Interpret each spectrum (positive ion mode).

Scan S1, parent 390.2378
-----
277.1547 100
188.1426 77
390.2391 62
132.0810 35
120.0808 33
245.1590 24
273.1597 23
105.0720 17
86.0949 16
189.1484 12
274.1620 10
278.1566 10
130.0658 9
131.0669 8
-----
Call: Best ion formula, uncertain: C21H32N3O4+. (p = 0.78). Observed at 3.0 min.
Peaks: m/z 390.2391 C21H32N3O4+ (precursor) | m/z 277.1547 C15H21N2O3+ | m/z 273.1597 C16H21N2O2+ | m/z 188.1426 C13H18N+ | m/z 132.0810 C9H10N+ | m/z 130.0658 C9H8N+ | m/z 120.0808 C8H10N+ | m/z 86.0949 C5H12N+

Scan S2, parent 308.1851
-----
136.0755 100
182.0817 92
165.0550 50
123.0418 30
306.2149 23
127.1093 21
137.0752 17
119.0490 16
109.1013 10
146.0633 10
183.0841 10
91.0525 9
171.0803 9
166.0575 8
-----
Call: [M+H]+ of C17H25NO4; probably Tyr-C8:0, CCCCCCCC(=O)NC(Cc1ccc(O)cc1)C(=O)O or a near isomer. Class: Carboxylic acids and derivatives. A better scan would help confirm this. (p = 0.70). Observed at 3.3 min.
Possible structures for C17H25NO4 [M+H]+ (probability): Tyr-C8:0, CCCCCCCC(=O)NC(Cc1ccc(O)cc1)C(=O)O: 28% | CCC(CC)CCC(=O)NC(Cc1ccc(O)cc1)C(=O)O (in silico): 4% | none of these: 68%
Peaks: m/z 182.0817 C9H12NO3+ | m/z 165.0550 C9H9O3+ | m/z 136.0755 C8H10NO+ | m/z 119.0490 C8H7O+ | m/z 109.1013 C8H13+ | m/z 91.0525 C7H7+

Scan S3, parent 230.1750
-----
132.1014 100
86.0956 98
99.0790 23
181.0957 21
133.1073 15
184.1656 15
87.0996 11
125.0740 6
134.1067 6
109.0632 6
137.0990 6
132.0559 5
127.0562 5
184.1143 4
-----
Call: Ion C12H24NO3+, likely [M+H]+ of C12H23NO3; structure open. Class: Carboxylic acids and derivatives. A better scan would help confirm this. (p = 0.92). Observed at 3.2 min.
Peaks: m/z 132.1014 C6H14NO2+ (loss of C6H10O) | m/z 109.0632 C7H9O+ | m/z 99.0790 C6H11O+ | m/z 86.0956 C5H12N+

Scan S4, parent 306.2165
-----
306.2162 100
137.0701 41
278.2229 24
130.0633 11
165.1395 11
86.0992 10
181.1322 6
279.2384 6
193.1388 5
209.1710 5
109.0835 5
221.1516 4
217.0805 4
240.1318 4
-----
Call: Candidate ion formulas, none certain: C17H28N3O2+ 0.20. Mass differences fit CO to 278.2229. Fragments with one fitting formula: 165.1395 C10H17N2+. Observed at 3.2 min.

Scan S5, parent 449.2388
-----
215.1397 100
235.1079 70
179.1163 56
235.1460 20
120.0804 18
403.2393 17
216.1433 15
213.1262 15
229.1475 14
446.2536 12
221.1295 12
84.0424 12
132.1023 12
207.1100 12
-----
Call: Ion C22H33N4O6+, likely [M+H]+ of C22H32N4O6; structure open. A better scan would help confirm this. (p = 0.73). Observed at 3.2 min.
Peaks: m/z 235.1079 C12H15N2O3+ | m/z 221.1295 C12H17N2O2+ | m/z 215.1397 C10H19N2O3+ | m/z 213.1262 C15H17O+ | m/z 179.1163 C10H15N2O+ | m/z 132.1023 C6H14NO2+ | m/z 120.0804 C8H10N+

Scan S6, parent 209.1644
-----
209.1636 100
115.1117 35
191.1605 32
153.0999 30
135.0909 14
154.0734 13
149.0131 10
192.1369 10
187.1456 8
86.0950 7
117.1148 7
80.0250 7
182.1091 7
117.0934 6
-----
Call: The ion is C12H21N2O+. A better scan would help confirm this. Observed at 3.1 min.

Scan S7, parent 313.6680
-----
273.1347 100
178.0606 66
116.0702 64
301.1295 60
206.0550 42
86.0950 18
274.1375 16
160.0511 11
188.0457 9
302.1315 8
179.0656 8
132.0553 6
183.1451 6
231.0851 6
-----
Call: Fragments with one fitting formula: 86.0950 C5H12N+. Possible markers: 86.0950 (leucine or isoleucine immonium). Observed at 3.1 min.

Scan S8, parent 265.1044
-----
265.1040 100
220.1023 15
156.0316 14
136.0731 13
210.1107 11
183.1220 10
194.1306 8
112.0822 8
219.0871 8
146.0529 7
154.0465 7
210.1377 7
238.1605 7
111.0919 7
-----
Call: Best ion formula, uncertain: C12H18NaO5+. This ion alone may not settle the call. Observed at 3.4 min.

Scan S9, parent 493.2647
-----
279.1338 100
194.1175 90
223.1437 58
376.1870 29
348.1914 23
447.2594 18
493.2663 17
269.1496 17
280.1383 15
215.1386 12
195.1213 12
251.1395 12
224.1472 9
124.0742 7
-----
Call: Ion C24H37N4O7+, likely [M+H]+ of C24H36N4O7; structure open. (p = 0.87). Observed at 3.1 min.
Peaks: m/z 493.2663 C24H37N4O7+ (precursor) | m/z 447.2594 C23H35N4O5+ (loss of CH2O2) | m/z 376.1870 C19H26N3O5+ | m/z 279.1338 C14H19N2O4+ | m/z 269.1496 C13H21N2O4+ | m/z 251.1395 C13H19N2O3+ | m/z 223.1437 C12H19N2O2+ | m/z 215.1386 C10H19N2O3+ | m/z 194.1175 C11H16NO2+

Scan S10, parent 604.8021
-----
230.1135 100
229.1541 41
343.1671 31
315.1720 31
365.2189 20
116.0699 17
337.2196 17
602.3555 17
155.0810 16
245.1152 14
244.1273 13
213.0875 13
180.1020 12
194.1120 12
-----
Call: Fragments with one fitting formula: 116.0699 C5H10NO2+. Observed at 3.1 min.

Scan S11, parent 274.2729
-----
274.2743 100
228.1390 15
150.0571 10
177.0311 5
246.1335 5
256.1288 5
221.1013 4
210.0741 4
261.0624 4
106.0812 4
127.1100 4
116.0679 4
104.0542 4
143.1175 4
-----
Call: Best ion formula, uncertain: C16H36NO2+. A better scan would help confirm this. Observed at 3.5 min.

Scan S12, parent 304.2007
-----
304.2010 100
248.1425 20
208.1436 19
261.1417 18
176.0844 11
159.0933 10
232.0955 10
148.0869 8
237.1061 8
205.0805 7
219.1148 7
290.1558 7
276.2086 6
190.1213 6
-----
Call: Best ion formula, uncertain: C17H26N3O2+. A better scan would help confirm this. Observed at 3.6 min.

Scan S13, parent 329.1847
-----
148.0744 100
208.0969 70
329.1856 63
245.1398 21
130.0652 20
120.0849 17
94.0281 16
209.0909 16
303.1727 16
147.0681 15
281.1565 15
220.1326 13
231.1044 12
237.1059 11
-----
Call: Ion C19H25N2O3+, likely [M+H]+ of C19H24N2O3; structure open. A better scan would help confirm this. (p = 0.77). Observed at 3.6 min.
Peaks: m/z 329.1856 C19H25N2O3+ (precursor) | m/z 303.1727 C17H23N2O3+ (loss of C2H2) | m/z 220.1326 C13H18NO2+ | m/z 209.0909 C10H13N2O3+ | m/z 208.0969 C11H14NO3+ | m/z 148.0744 C9H10NO+ | m/z 130.0652 C9H8N+ | m/z 94.0281 C5H4NO+

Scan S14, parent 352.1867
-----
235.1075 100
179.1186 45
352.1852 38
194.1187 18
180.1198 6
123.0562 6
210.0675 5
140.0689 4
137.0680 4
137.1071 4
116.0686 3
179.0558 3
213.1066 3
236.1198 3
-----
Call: Candidate ion formulas, none certain: C17H26N3O5+ 0.19. Observed at 3.2 min.

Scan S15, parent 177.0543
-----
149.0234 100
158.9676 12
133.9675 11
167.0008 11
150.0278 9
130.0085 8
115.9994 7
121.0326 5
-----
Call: Ion C10H9O3+, likely [M+H]+ of C10H8O3; structure open. (p = 0.70). Observed at 3.6 min.
Possible structures for C10H10O4 [M+H-H2O]+ (probability): Monoethyl phthalate, CCOC(=O)c1ccccc1C(=O)O: 11% | none of these: 89%
Peaks: m/z 149.0234 C8H5O3+ (loss of C2H4)

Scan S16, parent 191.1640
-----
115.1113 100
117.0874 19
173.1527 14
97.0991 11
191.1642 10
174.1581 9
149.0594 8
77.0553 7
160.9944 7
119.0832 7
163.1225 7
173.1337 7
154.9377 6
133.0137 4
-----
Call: Ion C10H23O3+, likely [M+H]+ of C10H22O3; structure open. Class: Organooxygen compounds. A better scan would help confirm this. (p = 0.92). Observed at 3.1 min.
Possible structures for C10H22O3 [M+H]+ (probability): 1-(1-butoxypropan-2-yloxy)propan-2-ol, CCCCOCC(C)OCC(C)O: 20% | none of these: 80%
Peaks: m/z 191.1642 C10H23O3+ (precursor) | m/z 173.1527 C10H21O2+ (loss of H2O) | m/z 115.1113 C7H15O+ (loss of C3H8O2)

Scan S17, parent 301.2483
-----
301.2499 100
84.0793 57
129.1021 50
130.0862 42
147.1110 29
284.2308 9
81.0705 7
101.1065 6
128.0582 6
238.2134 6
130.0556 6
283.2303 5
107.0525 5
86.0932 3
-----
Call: [M+H]+ of C16H32N2O3; best candidate, uncertain: Lys-C10:0, CCCCCCCCCC(=O)NC(CCCCN)C(=O)O. Class: Carboxylic acids and derivatives. (p = 0.54). Observed at 3.0 min.
Possible structures for C16H32N2O3 [M+H]+ (probability): Lys-C10:0, CCCCCCCCCC(=O)NC(CCCCN)C(=O)O: 54% | none of these: 46%
Peaks: m/z 301.2499 C16H33N2O3+ (precursor) | m/z 147.1110 C6H15N2O2+ | m/z 130.0862 C6H12NO2+ | m/z 129.1021 C6H13N2O+ | m/z 101.1065 C5H13N2+ | m/z 84.0793 C5H10N+ | m/z 81.0705 C6H9+

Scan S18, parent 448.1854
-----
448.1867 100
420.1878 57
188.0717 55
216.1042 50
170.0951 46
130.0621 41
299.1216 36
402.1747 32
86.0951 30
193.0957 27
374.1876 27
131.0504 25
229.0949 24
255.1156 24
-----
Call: Best ion formula, uncertain: C25H26N3O5+. A better scan would help confirm this. (p = 0.80). Observed at 3.4 min.
Peaks: m/z 448.1867 C25H26N3O5+ (precursor) | m/z 420.1878 C24H26N3O4+ (loss of CO) | m/z 374.1876 C23H24N3O2+ (loss of C2H2O3) | m/z 255.1156 C20H15+ | m/z 229.0949 C13H13N2O2+ | m/z 193.0957 C10H13N2O2+ | m/z 188.0717 C11H10NO2+ | m/z 170.0951 C12H12N+ | m/z 131.0504 C9H7O+ | m/z 86.0951 C5H12N+

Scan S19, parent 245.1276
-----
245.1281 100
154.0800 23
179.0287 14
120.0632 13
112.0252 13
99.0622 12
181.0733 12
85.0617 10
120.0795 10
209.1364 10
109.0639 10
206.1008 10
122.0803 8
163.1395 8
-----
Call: Best ion formula, uncertain: C14H17N2O2+. A better scan would help confirm this. Observed at 3.4 min.

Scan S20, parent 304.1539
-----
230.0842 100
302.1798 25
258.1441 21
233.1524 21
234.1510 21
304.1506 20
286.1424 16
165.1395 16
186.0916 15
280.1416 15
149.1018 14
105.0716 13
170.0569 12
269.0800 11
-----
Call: The ion is C17H22NO4+. A better scan would help confirm this. Much of the strong signal is not assigned to this ion. Observed at 3.4 min.

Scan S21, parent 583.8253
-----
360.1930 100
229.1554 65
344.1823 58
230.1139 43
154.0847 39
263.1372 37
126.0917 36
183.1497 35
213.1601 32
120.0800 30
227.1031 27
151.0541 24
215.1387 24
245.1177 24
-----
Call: Not annotated. Observed at 3.1 min.

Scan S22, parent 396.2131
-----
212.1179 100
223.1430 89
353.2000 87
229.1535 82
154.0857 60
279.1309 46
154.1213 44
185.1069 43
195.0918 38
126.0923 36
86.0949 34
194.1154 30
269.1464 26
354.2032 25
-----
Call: Ion C19H30N3O6+, likely [M+H]+ of C19H29N3O6; structure open. A better scan would help confirm this. (p = 0.71). Observed at 3.0 min.
Peaks: m/z 279.1309 C14H19N2O4+ | m/z 269.1464 C13H21N2O4+ | m/z 229.1535 C11H21N2O3+ | m/z 223.1430 C12H19N2O2+ | m/z 212.1179 C13H14N3+ | m/z 195.0918 C13H11N2+ | m/z 194.1154 C11H16NO2+ | m/z 185.1069 C12H13N2+ | m/z 154.1213 C9H16NO+ | m/z 154.0857 C8H12NO2+ | m/z 126.0923 C7H12NO+ | m/z 86.0949 C5H12N+

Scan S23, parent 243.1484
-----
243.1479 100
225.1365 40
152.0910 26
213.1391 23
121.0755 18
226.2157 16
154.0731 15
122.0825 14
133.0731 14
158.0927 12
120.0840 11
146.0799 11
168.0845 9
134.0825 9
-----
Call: Best ion formula, uncertain: C15H19N2O+. A better scan would help confirm this. Observed at 3.1 min.

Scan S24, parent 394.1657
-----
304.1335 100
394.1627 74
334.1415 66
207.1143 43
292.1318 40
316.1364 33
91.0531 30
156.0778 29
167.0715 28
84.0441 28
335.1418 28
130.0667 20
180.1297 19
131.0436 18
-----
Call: Best ion formula, uncertain: C23H24NO5+. A better scan would help confirm this. (p = 0.89). Observed at 3.2 min.
Peaks: m/z 394.1627 C23H24NO5+ (precursor) | m/z 334.1415 C21H20NO3+ (loss of C2H4O2) | m/z 304.1335 C20H18NO2+ (loss of C3H6O3) | m/z 292.1318 C19H18NO2+ | m/z 207.1143 C16H15+ | m/z 167.0715 C9H11O3+ | m/z 91.0531 C7H7+ | m/z 84.0441 C4H6NO+

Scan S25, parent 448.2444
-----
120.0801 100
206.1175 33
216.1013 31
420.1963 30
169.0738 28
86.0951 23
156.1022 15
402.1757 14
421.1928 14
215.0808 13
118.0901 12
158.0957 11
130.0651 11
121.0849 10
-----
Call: Candidate ion formulas, none certain: C21H39NO7P+ 0.09. Fragments with one fitting formula: 130.0651 C9H8N+, 86.0951 C5H12N+. Possible markers: 86.0951 (leucine or isoleucine immonium). Observed at 3.3 min.

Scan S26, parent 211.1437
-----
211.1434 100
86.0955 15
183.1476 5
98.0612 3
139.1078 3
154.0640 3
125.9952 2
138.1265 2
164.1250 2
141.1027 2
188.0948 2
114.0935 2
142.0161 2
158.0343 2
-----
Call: Best ion formula, uncertain: C11H19N2O2+. Class: Carboxylic acids and derivatives. (p = 0.82). Observed at 3.3 min.
Peaks: m/z 211.1434 C11H19N2O2+ (precursor) | m/z 183.1476 C10H19N2O+ (loss of CO) | m/z 141.1027 C7H13N2O+ (loss of C4H6O) | m/z 138.1265 C9H16N+ (loss of C2H3NO2) | m/z 98.0612 C5H8NO+ | m/z 86.0955 C5H12N+

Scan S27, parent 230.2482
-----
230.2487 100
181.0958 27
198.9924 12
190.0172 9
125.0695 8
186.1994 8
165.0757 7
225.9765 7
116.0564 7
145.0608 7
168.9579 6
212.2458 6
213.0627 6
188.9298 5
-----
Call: Best ion formula, uncertain: C14H32NO+. Observed at 3.5 min.

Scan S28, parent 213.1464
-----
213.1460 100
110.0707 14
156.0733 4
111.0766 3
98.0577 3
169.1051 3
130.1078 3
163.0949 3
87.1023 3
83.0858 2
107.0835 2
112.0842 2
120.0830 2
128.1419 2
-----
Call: Unassigned. Observed at 3.2 min.

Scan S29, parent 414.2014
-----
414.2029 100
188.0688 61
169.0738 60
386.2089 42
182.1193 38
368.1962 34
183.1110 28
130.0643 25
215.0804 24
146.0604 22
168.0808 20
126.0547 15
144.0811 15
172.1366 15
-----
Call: Ion C22H28N3O5+, likely [M+H]+ of C22H27N3O5; structure open. (p = 0.74). Observed at 3.3 min.
Peaks: m/z 414.2029 C22H28N3O5+ (precursor) | m/z 386.2089 C21H28N3O4+ (loss of CO) | m/z 368.1962 C21H26N3O3+ (loss of CH2O2) | m/z 215.0804 C12H11N2O2+ | m/z 188.0688 C11H10NO2+ | m/z 183.1110 C9H15N2O2+ | m/z 168.0808 C12H10N+ | m/z 146.0604 C9H8NO+ | m/z 144.0811 C10H10N+ | m/z 130.0643 C9H8N+ | m/z 126.0547 C6H8NO2+

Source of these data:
Organism listed for the study: Escherichia coli
MS platform: maXis 4G
Study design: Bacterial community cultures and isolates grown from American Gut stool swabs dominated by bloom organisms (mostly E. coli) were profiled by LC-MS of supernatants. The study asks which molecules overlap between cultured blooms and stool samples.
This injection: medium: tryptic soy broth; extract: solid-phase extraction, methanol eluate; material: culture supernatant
Data set: AMG Bloom Attack
